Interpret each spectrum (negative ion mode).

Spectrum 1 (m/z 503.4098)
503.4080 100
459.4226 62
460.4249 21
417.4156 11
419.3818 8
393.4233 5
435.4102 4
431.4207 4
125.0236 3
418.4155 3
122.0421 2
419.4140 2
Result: Tentative composition C32H55O4-. A better scan would help confirm this. Eluted at 308 s. Collision energy 20.
Fragment ions: 125.0236 C6H5O3- | 459.4226 C31H55O2- (loss of CO2) | 503.4080 precursor

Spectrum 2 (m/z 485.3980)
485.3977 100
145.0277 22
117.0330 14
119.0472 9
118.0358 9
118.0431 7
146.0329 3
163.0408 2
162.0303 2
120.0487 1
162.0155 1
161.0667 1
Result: The ion is C32H53O3-. This ion alone may not settle the call. Eluted at 309 s. Collision energy 20.

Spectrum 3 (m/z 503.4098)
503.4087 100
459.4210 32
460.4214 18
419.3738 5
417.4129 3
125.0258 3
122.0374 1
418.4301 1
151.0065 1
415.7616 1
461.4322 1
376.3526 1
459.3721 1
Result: Tentative composition C32H55O4-. A better scan would help confirm this. Eluted at 309 s. Collision energy 20.
Fragment ions: 417.4129 C29H53O- (loss of C3H2O3) | 459.4210 C31H55O2- (loss of CO2) | 503.4087 precursor

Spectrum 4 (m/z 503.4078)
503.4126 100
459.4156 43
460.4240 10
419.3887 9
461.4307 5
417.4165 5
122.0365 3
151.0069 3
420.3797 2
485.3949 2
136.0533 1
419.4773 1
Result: Tentative composition C32H55O4-. A better scan would help confirm this. Eluted at 309 s. Collision energy 20.

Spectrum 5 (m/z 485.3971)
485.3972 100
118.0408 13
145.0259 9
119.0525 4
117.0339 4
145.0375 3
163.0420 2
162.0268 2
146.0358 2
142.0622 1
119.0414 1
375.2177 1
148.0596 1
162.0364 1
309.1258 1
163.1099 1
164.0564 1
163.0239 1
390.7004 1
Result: The ion is C32H53O3-. This ion alone may not settle the call. Eluted at 309 s. Collision energy 20.

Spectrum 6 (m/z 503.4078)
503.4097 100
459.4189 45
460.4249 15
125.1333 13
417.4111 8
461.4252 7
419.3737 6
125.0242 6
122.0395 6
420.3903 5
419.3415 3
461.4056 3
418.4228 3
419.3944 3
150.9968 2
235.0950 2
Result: Tentative composition C32H55O4-. A better scan would help confirm this. Eluted at 310 s. Collision energy 20.
Fragment ions: 125.0242 C6H5O3- | 125.1333 C9H17- | 417.4111 C29H53O- (loss of C3H2O3) | 459.4189 C31H55O2- (loss of CO2) | 503.4097 precursor

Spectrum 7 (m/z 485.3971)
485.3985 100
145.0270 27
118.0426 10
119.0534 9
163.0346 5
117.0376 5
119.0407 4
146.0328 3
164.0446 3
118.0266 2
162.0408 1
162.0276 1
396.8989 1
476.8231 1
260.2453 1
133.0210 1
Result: The ion is C32H53O3-. A better scan would help confirm this. Eluted at 310 s. Collision energy 20.

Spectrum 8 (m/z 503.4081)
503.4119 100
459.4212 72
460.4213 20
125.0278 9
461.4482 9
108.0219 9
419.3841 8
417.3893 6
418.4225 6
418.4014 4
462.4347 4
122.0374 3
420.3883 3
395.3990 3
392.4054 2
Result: Tentative composition C32H55O4-. A better scan would help confirm this. Eluted at 310 s. Collision energy 20.
Fragment ions: 459.4212 C31H55O2- (loss of CO2) | 503.4119 precursor

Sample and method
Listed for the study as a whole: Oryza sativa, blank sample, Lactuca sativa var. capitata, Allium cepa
Instrument: Waters Xevo G2 Q-Tof
Sample metadata: tissue: calyx; organism: Fragaria x ananassa
Title: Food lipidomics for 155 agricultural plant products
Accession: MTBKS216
